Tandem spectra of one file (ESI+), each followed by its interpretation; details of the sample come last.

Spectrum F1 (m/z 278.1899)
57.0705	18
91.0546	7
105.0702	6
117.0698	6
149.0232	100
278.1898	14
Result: Composition C20H24N+; not identified further. Much of the strong signal is not assigned to this ion. RT = 3.1 min

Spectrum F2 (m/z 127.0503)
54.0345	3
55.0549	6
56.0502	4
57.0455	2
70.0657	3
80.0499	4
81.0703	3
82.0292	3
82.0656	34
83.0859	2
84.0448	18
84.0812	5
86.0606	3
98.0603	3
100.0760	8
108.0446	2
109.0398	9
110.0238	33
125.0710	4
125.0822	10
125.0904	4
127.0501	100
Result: C5H7N2O2+; most likely C5H6N2O2 as [M+H]+. No structure assigned. Estimated probability 0.97. RT = 3.0 min.
Structure candidates for C5H6N2O2 [M+H]+, most likely first: Thymine, Cc1cnc(O)nc1O 0.29 | 6-methyl-5H-pyrimidine-2,4-dione, CC1=NC(=O)NC(=O)C1 0.06 | something else 0.65
Fragment ions: 54.0345: C3H4N+ | 55.0549: C4H7+ | 56.0502: C3H6N+ | 57.0455: C2H5N2+ | 82.0292: C4H4NO+ | 84.0448: C4H6NO+ | 109.0398: C5H5N2O+ | 110.0238: C5H4NO2+ | 127.0501: C5H7N2O2+ (precursor)

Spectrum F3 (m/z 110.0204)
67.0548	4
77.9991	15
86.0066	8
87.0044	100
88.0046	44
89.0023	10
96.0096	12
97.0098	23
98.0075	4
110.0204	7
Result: Probably not a sample metabolite as such: magnesium adduct ion, MgC2H4N3O+. Estimated probability 0.91. RT = 3.1 min

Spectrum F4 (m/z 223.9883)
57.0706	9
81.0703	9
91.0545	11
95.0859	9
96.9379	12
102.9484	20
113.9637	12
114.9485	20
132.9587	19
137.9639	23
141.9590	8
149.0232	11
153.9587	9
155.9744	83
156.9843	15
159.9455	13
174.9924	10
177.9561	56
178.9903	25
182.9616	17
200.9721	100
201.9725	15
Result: Reads as inorganic or metal-containing ion. Estimated probability 0.80. RT = 3.1 min

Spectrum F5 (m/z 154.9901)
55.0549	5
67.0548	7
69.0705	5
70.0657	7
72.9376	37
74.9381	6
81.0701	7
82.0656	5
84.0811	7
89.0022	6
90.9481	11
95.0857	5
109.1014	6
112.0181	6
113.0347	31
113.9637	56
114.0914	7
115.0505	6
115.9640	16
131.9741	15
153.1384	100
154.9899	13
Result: Reads as inorganic or metal-containing ion. A better scan would help confirm this. Estimated probability 0.78. RT = 3.1 min

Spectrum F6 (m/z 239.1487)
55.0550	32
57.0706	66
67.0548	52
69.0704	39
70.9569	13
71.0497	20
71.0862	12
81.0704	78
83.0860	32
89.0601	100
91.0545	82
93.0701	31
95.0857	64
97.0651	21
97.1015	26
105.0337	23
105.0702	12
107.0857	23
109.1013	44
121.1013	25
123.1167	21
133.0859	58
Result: Best ion formula, uncertain: C10H23O6+. Estimated probability 0.72. RT = 3.1 min.
Structure candidates for C10H22O6 [M+H]+, most likely first: pentaethylene glycol, OCCOCCOCCOCCOCCO 0.18 | something else 0.82
Fragment ions: 55.0550: C4H7+ | 57.0706: C4H9+ | 67.0548: C5H7+ | 69.0704: C5H9+ | 71.0497: C4H7O+ | 71.0862: C5H11+ | 81.0704: C6H9+ | 83.0860: C6H11+ | 89.0601: C4H9O2+ | 91.0545: C7H7+ | 93.0701: C7H9+ | 95.0857: C7H11+ | 97.0651: C6H9O+ | 97.1015: C7H13+ | 105.0337: C7H5O+ | 105.0702: C8H9+ | 107.0857: C8H11+ | 109.1013: C8H13+ | 121.1013: C9H13+ | 123.1167: C9H15+ | 133.0859: C6H13O3+

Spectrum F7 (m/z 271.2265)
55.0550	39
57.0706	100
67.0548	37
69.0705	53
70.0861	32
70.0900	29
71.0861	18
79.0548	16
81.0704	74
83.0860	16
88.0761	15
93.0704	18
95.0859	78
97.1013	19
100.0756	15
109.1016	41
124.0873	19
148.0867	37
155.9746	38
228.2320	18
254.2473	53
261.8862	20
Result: C16H31O3+; most likely C16H30O3 as [M+H]+. No structure assigned. Estimated probability 0.83. RT = 3.1 min.
Fragment ions: 55.0550: C4H7+ | 57.0706: C4H9+ | 67.0548: C5H7+ | 69.0705: C5H9+ | 71.0861: C5H11+ | 79.0548: C6H7+ | 81.0704: C6H9+ | 83.0860: C6H11+ | 93.0704: C7H9+ | 95.0859: C7H11+ | 97.1013: C7H13+ | 109.1016: C8H13+

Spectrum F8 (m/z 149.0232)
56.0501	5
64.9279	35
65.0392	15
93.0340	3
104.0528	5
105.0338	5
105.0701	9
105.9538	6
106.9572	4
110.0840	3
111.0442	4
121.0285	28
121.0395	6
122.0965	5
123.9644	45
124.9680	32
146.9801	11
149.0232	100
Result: Best ion formula, uncertain: C8H5O3+. RT = 3.1 min

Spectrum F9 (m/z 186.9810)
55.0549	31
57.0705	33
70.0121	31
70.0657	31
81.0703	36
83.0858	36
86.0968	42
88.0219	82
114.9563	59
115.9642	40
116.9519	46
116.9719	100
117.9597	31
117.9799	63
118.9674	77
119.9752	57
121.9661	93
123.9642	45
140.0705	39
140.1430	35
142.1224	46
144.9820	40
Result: Unknown. RT = 3.1 min

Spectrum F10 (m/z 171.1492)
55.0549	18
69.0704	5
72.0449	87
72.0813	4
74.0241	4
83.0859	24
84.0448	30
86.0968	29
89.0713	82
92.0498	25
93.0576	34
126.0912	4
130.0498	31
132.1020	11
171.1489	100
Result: C9H19N2O+; most likely C9H18N2O as [M+H]+. No structure assigned. Estimated probability 0.88. RT = 3.1 min.
Structure candidates for C9H18N2O [M+H]+, most likely first: 3-Cyclohexyl-1,1-dimethylurea, CN(C)C(=O)NC1CCCCC1 0.35 | something else 0.65
Fragment ions: 55.0549: C4H7+ | 69.0704: C5H9+ | 72.0449: C3H6NO+ | 72.0813: C4H10N+ | 83.0859: C6H11+ | 84.0448: C4H6NO+ | 86.0968: C5H12N+ | 89.0713: C3H9N2O+ | 92.0498: C6H6N+ | 93.0576: C6H7N+• | 126.0912: C7H12NO+ | 171.1489: C9H19N2O+ (precursor)

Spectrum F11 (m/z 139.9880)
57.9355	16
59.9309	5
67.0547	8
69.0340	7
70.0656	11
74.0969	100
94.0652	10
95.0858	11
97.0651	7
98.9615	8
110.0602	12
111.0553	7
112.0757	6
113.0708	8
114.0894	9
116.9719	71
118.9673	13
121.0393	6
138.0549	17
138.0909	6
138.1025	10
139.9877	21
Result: Reads as inorganic or metal-containing ion. A better scan would help confirm this. Estimated probability 0.78. RT = 3.2 min

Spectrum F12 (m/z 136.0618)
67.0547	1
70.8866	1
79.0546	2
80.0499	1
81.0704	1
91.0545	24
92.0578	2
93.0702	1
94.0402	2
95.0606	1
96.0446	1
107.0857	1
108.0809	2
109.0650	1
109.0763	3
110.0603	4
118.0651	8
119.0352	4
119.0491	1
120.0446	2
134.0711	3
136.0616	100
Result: Best ion formula, uncertain: C5H6N5+. RT = 3.1 min

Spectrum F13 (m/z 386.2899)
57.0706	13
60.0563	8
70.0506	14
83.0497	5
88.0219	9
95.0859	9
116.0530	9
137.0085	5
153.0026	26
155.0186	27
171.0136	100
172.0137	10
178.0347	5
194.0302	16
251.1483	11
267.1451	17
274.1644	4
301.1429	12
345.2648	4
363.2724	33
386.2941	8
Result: Best ion formula, uncertain: C21H40NO5+. This ion alone may not settle the call. Much of the strong signal is not assigned to this ion. RT = 3.1 min

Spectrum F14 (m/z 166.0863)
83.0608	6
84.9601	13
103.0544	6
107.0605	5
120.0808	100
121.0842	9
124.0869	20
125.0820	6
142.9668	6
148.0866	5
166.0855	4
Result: Likely Phenylalanine, NC(Cc1ccccc1)C(=O)O (C9H11NO2, [M+H]+). Class: Carboxylic acids and derivatives. Estimated probability 0.88. RT = 3.2 min.
Structure candidates for C9H11NO2 [M+H]+, most likely first: Phenylalanine, NC(Cc1ccccc1)C(=O)O 0.88 | something else 0.12
Fragment ions: 103.0544: C8H7+ | 120.0808: C8H10N+ phenylalanine immonium | 166.0855: C9H12NO2+ (precursor)

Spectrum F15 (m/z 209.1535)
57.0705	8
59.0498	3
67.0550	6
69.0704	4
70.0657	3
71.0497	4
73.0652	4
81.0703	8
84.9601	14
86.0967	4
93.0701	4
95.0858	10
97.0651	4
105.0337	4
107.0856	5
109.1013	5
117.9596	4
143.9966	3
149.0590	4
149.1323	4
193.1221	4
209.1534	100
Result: Neutral losses: C2H4O2 to 149.1323. Fragments with one fitting formula: 149.1323 C11H17+, 109.1013 C8H13+, 107.0856 C8H11+, 97.0651 C6H9O+, 95.0858 C7H11+, 93.0701 C7H9+, 86.0967 C5H12N+, 81.0703 C6H9+, 73.0652 C4H9O+, 71.0497 C4H7O+, 69.0704 C5H9+, 67.0550 C5H7+, 59.0498 C3H7O+, 57.0705 C4H9+. RT = 3.0 min

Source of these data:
Mass spectrometer: Q Exactive Plus
Method: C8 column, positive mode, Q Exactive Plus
Run type: pooled QC
Project: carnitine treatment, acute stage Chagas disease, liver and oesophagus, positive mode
